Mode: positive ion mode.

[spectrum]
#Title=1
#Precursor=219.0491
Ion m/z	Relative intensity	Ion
45.0339	30	C2H5O+
55.0556	9
61.0282	37	C2H5O2+
71.0131	50	C3H3O2+
75.0442	100	C3H7O2+
87.0455	24
89.0234	20	C3H5O3+
90.0543	14
103.0390	84	C4H7O3+
159.0290	57	C6H7O5+ loss of C2H4O2
Interpretation: Ion C8H11O7+, likely [M+H]+ of C8H10O7; structure open. It comes off at 3.4 min.

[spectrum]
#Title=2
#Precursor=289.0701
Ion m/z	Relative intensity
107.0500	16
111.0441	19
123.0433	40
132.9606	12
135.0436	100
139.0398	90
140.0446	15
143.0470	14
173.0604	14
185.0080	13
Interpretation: Ion formula C15H13O6+; adduct and structure open. This scan alone may not settle the call. It comes off at 3.5 min.

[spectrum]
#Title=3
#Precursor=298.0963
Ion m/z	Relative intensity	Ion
61.0110	9	C2H5S+
103.0295	7
118.9806	6
119.0343	18	C5H3N4+
136.0612	100	C5H6N5+ protonated adenine
137.0619	20
140.9978	6
149.0641	10
163.0403	9
183.0291	7
Interpretation: Likely 5'-methylthioadenosine, CSCC1OC(n2cnc3c(N)ncnc32)C(O)C1O (C11H15N5O3S, [M+H]+). It comes off at 3.8 min.
Structure candidates for C11H15N5O3S [M+H]+, most likely first: 5'-methylthioadenosine, CSCC1OC(n2cnc3c(N)ncnc32)C(O)C1O 0.70; none of these 0.30

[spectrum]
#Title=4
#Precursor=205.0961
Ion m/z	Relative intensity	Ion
91.0529	31
115.0546	30	C9H7+ loss of C2H6N2O2
117.0585	24
118.0648	27	C8H8N+ (*c1c[nH]c2ccccc12)
132.0806	16	C9H10N+ (*Cc1c[nH]c2ccccc12)
143.0729	20	C10H9N+•
144.0794	21
146.0598	100	C9H8NO+ loss of C2H5NO
159.0923	25	C10H11N2+ tryptophan immonium
188.0712	48	C11H10NO2+ loss of NH3
Interpretation: Likely Tryptophan, NC(Cc1c[nH]c2ccccc12)C(=O)O (C11H12N2O2, [M+H]+). Class: Indoles and derivatives. It comes off at 3.8 min.
Structure candidates for C11H12N2O2 [M+H]+, most likely first: Tryptophan, NC(Cc1c[nH]c2ccccc12)C(=O)O 0.82; none of these 0.18

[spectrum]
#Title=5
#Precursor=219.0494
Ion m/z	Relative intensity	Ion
45.0340	20	C2H5O+
55.0179	100	C3H3O+
56.0225	8
59.0635	8
83.0129	8	C4H3O2+
87.0443	38	C4H7O2+
101.0602	8	C5H9O2+
105.0443	6
191.0294	7
214.0204	6
Interpretation: Best ion formula, uncertain: C8H11O7+. This scan alone may not settle the call. It comes off at 4.0 min.

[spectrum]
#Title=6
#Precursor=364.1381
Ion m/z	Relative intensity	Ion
123.0438	40	C7H7O2+
147.0437	14	C9H7O2+
147.0765	14
149.0220	12
151.0385	47	C8H7O3+
152.0427	31
167.0670	20
200.0451	12
277.9320	14
303.0840	100	C16H15O6+ loss of C2H7NO
Interpretation: Best ion formula, uncertain: C18H22NO7+. It comes off at 4.2 min.

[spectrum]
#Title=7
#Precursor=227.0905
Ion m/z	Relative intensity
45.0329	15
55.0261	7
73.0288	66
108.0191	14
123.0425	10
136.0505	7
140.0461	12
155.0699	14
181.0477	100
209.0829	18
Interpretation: Ion formula C11H15O5+; adduct and structure open. This scan alone may not settle the call. It comes off at 4.2 min.

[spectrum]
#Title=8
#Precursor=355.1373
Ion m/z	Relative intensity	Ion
91.0522	8
107.0505	7
108.0536	8
119.0862	15	C9H11+
147.0803	100	C10H11O+
148.0846	13
175.0755	92	C11H11O2+
176.0762	7
193.0481	8	C10H9O4+
193.0853	94	C11H13O3+
Interpretation: Ion C17H23O8+, likely [M+H]+ of C17H22O8; structure open. It comes off at 4.2 min.
Structure candidates for C17H22O8 [M+H]+, most likely first: CC1CC(=O)c2c(O)cccc2C1OC1OC(CO)C(O)C(O)C1O 0.10; Cc1ccc(OC2OC(CO)C(O)C(O)C2O)c2c1CC(C)OC2=O (in silico) 0.03; none of these 0.87

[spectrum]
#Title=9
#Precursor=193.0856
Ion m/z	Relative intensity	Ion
78.0449	14
91.0546	25	C7H7+
103.0524	20
104.0619	16	C8H8+•
131.0481	26	C9H7O+ loss of C2H6O2
138.0622	31
147.0804	100	C10H11O+ loss of CH2O2
148.0825	17
175.0747	44	C11H11O2+ loss of H2O
176.0747	18
Interpretation: Ion C11H13O3+, likely [M+H]+ of C11H12O3; structure open. This scan alone may not settle the call. It comes off at 4.2 min.

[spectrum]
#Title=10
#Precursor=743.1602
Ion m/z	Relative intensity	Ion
123.0438	12	C7H7O2+
139.0384	100	C7H7O3+
245.0423	19	C17H9S+
259.0583	12
283.0586	33
287.0557	15	C15H11O6+
299.0544	28	C16H11O6+
301.0716	34
439.1018	13	C23H19O9+
743.1655	14	precursor
Interpretation: Best ion formula, uncertain: C35H35O16S+. This scan alone may not settle the call. It comes off at 4.3 min.

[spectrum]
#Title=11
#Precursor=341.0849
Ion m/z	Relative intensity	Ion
84.0793	7
122.9974	6
123.0429	7	C7H7O2+
133.0270	14
151.0358	7
152.0422	4
179.0344	100	C9H7O4+
180.0396	14
197.0339	5
238.9810	4
Interpretation: Best ion formula, uncertain: C15H17O9+. This scan alone may not settle the call. It comes off at 4.3 min.
Structure candidates for C15H16O9 [M+H]+, most likely first: Esculin, O=c1ccc2cc(OC3OC(CO)C(O)C(O)C3O)c(O)cc2o1 0.13; O=c1ccc2c(O)cc(OC3OC(CO)C(O)C(O)C3O)cc2o1 0.07; Daphnin, O=c1ccc2ccc(OC3OC(CO)C(O)C(O)C3O)c(O)c2o1 0.06; none of these 0.74

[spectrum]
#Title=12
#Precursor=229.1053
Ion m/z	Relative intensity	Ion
64.0330	9
73.0280	9	C3H5O2+
78.0455	18	C6H6+•
81.0702	16	C6H9+
91.0543	31	C7H7+
123.0445	20	C7H7O2+
124.0486	9
149.0595	15	C9H9O2+ loss of C2H8O3
167.0692	100	C9H11O3+ loss of C2H6O2
168.0760	27
Interpretation: Ion C11H17O5+, likely [M+H]+ of C11H16O5; structure open. Class: Phenols. This scan alone may not settle the call. It comes off at 4.3 min.
Structure candidates for C11H16O5 [M+H]+, most likely first: 3-(4-hydroxy-3,5-dimethoxyphenyl)propane-1,2-diol, COc1cc(CC(O)CO)cc(OC)c1O 0.44; none of these 0.56

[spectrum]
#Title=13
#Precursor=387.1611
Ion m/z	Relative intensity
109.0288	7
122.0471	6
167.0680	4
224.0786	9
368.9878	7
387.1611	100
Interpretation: Ion formula C16H28NaO9+; adduct and structure open. This ion alone may not settle the call. It comes off at 4.4 min.

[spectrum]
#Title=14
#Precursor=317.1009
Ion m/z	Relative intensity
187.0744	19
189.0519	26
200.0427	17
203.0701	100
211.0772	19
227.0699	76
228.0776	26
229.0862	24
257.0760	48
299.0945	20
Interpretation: Ion C17H17O6+, likely [M+H]+ of C17H16O6; structure open. It comes off at 4.4 min.

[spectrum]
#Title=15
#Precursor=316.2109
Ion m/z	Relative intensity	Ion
81.0689	9	C6H9+
84.0816	7	C5H10N+
102.0907	100	C5H12NO+
123.1166	16	C9H15+
135.0431	13	C8H7O2+
199.0783	7
203.0681	9
257.0783	7
269.0860	8
316.2102	26	precursor
Interpretation: Best ion formula, uncertain: C16H30NO5+. It comes off at 4.4 min.
Structure candidates for C16H29NO5 [M+H]+, most likely first: COC(=O)CCC(=O)OCCN1C(C)(C)CC(O)CC1(C)C 0.14; none of these 0.86

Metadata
Sample origin: Nepenthes x ventrata
MS platform: Bruker Daltonics maXis series
Study design: Leaf blades and pitcher tissue of the carnivorous hybrid Nepenthes x ventrata were compared by untargeted LC-MS metabolomics. Pitchers were either fed Drosophila melanogaster for 72 h or left unfed, and polar and non-polar extracts were analysed.
Method: concentrated injection, positive mode
Treatment: fed Drosophila melanogaster
Extract: polar (methanol buffer)
Material: leaf blade
Time: 72 h
Study: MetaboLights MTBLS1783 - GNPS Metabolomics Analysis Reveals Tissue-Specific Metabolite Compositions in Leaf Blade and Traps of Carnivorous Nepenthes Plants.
Tags: GNPS Metabolomics MetaboLights
Accession: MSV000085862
